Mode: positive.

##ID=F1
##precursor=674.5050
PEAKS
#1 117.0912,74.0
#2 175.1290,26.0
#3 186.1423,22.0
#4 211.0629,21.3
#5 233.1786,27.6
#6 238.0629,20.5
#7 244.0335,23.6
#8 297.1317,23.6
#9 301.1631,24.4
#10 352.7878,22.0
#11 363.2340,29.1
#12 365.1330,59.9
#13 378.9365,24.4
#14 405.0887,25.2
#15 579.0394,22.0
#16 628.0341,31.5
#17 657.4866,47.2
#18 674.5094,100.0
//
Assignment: Tentative composition C33H72NO12+. A better scan would help confirm this. It comes off at 305 s.

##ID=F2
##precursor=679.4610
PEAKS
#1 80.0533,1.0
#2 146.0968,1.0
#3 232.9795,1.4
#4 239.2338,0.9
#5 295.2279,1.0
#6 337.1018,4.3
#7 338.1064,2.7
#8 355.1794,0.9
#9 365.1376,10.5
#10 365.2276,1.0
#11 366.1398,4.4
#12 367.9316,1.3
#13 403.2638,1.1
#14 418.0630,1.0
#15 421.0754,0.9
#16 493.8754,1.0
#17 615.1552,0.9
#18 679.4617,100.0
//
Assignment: Tentative composition C33H68NaO12+. Another ion of the same compound would help confirm this. It comes off at 306 s.

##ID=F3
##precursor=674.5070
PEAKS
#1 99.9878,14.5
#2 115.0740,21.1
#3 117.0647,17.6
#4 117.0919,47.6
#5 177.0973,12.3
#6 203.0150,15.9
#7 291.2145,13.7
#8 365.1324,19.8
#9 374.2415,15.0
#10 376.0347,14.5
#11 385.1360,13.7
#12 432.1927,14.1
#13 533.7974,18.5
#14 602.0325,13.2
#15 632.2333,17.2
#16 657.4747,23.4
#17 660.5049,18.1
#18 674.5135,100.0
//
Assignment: Small ions: 117.0919 C6H13O2+, 117.0647 C4H9N2O2+. It comes off at 307 s.

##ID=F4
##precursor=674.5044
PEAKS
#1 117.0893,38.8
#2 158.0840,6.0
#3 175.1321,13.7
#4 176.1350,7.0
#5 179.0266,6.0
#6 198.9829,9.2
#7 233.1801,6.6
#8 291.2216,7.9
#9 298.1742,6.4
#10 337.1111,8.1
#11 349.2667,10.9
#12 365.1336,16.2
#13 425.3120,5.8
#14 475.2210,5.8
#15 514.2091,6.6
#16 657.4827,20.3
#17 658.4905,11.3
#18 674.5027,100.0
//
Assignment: Tentative composition C33H72NO12+. A better scan would help confirm this. It comes off at 308 s.

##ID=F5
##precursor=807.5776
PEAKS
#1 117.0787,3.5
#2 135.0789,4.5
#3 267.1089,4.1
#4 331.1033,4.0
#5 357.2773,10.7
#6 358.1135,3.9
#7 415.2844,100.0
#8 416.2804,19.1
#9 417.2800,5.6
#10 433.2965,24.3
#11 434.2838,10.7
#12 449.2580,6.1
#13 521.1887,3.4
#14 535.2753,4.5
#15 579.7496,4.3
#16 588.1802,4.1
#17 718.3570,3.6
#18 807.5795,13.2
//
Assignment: Tentative composition C48H80NaO8+. It comes off at 311 s.
Fragment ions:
m/z 807.5795 C48H80NaO8+ precursor
m/z 433.2965 C26H41O5+
m/z 267.1089 C10H19O8+
m/z 135.0789 C7H12NaO+

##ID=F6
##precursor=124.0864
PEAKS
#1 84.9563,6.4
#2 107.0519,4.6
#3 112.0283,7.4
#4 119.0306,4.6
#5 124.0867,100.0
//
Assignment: Tentative composition C6H10N3+. It comes off at 313 s.

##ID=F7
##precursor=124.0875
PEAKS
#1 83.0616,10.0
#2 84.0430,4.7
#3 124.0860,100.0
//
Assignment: Tentative composition C6H10N3+. A better scan would help confirm this. It comes off at 321 s.
Fragment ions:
m/z 124.0860 C6H10N3+ precursor
m/z 83.0616 C4H7N2+ (C2H3N lost)

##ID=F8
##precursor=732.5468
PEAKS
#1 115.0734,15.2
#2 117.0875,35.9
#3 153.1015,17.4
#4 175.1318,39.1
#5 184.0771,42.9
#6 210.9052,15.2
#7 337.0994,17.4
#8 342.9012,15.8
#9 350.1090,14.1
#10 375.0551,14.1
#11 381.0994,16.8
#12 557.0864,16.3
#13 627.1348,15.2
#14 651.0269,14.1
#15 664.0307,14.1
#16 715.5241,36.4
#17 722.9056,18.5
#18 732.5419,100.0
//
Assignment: Precursor loses NH3 to 715.5241. Candidate ion formulas, none certain: C49H70N3O2+ 0.09. It comes off at 322 s.

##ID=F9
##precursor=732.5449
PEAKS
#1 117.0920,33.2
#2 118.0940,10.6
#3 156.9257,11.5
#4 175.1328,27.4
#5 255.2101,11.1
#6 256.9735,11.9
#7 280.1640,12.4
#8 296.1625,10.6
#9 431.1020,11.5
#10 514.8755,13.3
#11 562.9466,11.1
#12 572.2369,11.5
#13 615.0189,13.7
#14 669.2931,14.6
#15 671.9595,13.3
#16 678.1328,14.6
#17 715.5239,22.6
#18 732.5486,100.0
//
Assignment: Tentative composition C36H78NO13+. A better scan would help confirm this. It comes off at 323 s.

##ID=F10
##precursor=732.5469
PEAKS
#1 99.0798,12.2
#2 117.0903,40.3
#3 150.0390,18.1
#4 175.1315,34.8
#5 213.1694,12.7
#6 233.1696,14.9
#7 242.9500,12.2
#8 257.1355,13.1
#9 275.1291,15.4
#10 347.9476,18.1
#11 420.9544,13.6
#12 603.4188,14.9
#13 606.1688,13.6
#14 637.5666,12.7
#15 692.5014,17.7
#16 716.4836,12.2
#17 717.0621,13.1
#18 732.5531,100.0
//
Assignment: Tentative composition C36H78NO13+. Some main peaks are unassigned, so the spectrum may be mixed. It comes off at 324 s.

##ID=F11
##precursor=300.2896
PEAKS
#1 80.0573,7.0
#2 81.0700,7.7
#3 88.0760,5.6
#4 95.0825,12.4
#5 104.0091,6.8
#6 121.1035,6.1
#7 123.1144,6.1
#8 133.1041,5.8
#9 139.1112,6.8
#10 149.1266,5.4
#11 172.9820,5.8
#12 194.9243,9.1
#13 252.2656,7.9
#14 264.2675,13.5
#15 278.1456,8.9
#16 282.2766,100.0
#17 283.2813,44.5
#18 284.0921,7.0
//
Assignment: The ion is C18H38NO2+. It comes off at 325 s.

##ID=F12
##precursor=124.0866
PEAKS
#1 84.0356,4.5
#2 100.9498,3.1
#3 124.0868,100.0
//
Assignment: Tentative composition C6H10N3+. A better scan would help confirm this. It comes off at 338 s.

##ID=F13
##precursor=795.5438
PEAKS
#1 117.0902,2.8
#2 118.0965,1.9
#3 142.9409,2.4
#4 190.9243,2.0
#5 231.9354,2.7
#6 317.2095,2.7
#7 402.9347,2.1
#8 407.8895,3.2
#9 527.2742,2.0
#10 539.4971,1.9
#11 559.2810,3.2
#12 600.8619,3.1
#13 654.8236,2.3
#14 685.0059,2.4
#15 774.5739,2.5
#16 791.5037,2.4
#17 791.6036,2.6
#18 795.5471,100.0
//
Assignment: Tentative composition C39H80NaO14+. Another ion of the same compound would help confirm this. It comes off at 339 s.

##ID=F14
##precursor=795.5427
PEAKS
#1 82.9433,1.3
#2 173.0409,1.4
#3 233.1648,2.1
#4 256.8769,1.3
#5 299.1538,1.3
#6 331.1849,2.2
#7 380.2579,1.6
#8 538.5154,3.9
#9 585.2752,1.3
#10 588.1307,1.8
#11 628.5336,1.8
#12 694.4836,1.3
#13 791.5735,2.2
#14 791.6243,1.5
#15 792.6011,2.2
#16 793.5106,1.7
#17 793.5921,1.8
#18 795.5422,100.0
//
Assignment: Tentative composition C39H80NaO14+. Another ion of the same compound would help confirm this. It comes off at 340 s.

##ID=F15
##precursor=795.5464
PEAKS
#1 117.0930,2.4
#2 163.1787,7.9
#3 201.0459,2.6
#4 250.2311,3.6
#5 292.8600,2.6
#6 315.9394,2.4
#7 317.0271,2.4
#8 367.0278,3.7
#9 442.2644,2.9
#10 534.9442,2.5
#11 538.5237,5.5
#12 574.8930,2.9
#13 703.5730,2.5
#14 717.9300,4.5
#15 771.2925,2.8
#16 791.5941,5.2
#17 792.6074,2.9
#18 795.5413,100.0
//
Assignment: Tentative composition C39H80NaO14+. Another ion of the same compound would help confirm this. It comes off at 341 s.

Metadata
Source: Homo sapiens
MS platform: impact
Study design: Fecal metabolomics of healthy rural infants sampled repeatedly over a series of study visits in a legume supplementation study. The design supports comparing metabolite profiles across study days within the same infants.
Extract: ethanol-water (9:1)
Time: day 0
Method: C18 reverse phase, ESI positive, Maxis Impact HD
Material: feces
Clinical group: healthy
Study: Malawi Legume Study
Tags: Stool, metabolomics
Repository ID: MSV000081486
